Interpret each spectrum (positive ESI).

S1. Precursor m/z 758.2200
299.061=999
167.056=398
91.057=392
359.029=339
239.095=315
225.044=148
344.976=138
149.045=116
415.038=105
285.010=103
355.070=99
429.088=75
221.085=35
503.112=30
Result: Likely siloxane background ion. RT 6.5 min.

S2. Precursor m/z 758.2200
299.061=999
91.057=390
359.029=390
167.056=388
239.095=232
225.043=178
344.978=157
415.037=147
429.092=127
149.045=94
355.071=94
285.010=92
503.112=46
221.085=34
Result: Likely siloxane background ion. RT 6.6 min.

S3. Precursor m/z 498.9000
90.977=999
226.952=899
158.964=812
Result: Probably not a sample metabolite as such: salt cluster ion, C7H3O10F6Na6+. RT 6.6 min.

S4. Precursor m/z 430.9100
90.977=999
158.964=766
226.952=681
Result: Likely inorganic or metal-containing ion. RT 6.6 min.

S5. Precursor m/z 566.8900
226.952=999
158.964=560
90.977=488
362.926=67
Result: Likely inorganic or metal-containing ion. RT 6.6 min.

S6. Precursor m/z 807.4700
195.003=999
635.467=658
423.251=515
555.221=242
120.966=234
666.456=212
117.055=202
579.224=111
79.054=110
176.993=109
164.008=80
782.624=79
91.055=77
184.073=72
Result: No confident formula. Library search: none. RT 6.6 min.

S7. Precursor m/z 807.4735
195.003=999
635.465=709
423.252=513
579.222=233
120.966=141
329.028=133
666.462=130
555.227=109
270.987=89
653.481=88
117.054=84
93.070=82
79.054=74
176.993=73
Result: No confident formula. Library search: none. RT 6.6 min.

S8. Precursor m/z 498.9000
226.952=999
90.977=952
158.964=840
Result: Probably not a sample metabolite as such: salt cluster ion, C7H3O10F6Na6+. RT 6.6 min.

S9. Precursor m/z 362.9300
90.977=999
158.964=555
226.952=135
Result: Probably not a sample metabolite as such: salt cluster ion, C2H9O10SNa6+. RT 6.7 min.

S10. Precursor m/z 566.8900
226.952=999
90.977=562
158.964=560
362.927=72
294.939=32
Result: Likely inorganic or metal-containing ion. RT 6.7 min.

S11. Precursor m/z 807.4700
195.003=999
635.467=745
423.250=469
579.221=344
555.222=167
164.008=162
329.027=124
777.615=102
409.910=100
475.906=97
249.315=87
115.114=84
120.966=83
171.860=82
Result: No confident formula. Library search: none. RT 6.7 min.

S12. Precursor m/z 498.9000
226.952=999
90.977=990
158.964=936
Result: Probably not a sample metabolite as such: salt cluster ion, C7H3O10F6Na6+. RT 6.7 min.

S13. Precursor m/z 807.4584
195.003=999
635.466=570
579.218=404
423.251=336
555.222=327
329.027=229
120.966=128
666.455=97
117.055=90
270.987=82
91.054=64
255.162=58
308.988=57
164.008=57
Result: No confident formula. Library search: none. RT 6.7 min.

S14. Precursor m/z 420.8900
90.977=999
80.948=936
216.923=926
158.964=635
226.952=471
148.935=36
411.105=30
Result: Likely inorganic or metal-containing ion. RT 6.7 min.

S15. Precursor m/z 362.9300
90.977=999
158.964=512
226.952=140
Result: Probably not a sample metabolite as such: salt cluster ion, C2H9O10SNa6+. RT 6.8 min.

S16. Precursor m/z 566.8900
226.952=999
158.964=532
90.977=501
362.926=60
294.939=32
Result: Likely inorganic or metal-containing ion. RT 6.8 min.

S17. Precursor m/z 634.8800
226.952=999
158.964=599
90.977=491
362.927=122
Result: Likely inorganic or metal-containing ion. RT 6.8 min.

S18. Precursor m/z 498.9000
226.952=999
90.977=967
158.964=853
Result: Probably not a sample metabolite as such: salt cluster ion, C7H3O10F6Na6+. RT 6.8 min.

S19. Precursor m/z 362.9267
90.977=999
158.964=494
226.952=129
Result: Probably not a sample metabolite as such: salt cluster ion, C5H5O10Na6+. RT 6.8 min.

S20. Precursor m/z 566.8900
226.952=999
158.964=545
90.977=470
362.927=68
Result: Likely inorganic or metal-containing ion. RT 6.9 min.

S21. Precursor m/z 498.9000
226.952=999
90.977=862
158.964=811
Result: Probably not a sample metabolite as such: salt cluster ion, C7H3O10F6Na6+. RT 6.9 min.

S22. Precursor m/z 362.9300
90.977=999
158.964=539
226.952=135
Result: Probably not a sample metabolite as such: salt cluster ion, C2H9O10SNa6+. RT 6.9 min.

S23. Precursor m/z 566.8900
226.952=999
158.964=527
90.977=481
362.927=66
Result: Likely inorganic or metal-containing ion. RT 6.9 min.

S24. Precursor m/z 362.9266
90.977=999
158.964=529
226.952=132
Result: Probably not a sample metabolite as such: salt cluster ion, C5H5O10Na6+. RT 7.0 min.

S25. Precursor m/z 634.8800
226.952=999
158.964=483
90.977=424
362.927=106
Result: Likely inorganic or metal-containing ion. RT 7.1 min.

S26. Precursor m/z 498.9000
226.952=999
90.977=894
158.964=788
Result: Probably not a sample metabolite as such: salt cluster ion, C7H3O10F6Na6+. RT 7.1 min.

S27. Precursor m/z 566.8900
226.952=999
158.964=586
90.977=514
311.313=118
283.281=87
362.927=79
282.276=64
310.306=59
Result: Probably not a sample metabolite as such: salt cluster ion, C8O8F12Na5+. RT 7.1 min.

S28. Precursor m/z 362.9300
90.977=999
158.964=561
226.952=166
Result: Probably not a sample metabolite as such: salt cluster ion, C2H9O10SNa6+. RT 7.1 min.

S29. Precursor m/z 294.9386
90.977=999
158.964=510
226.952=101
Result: Likely inorganic or metal-containing ion. RT 7.1 min.

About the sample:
Acquired on: Q-Exactive
Run type: blank
Data set: Pseudonitzschia Metabolomes
Repository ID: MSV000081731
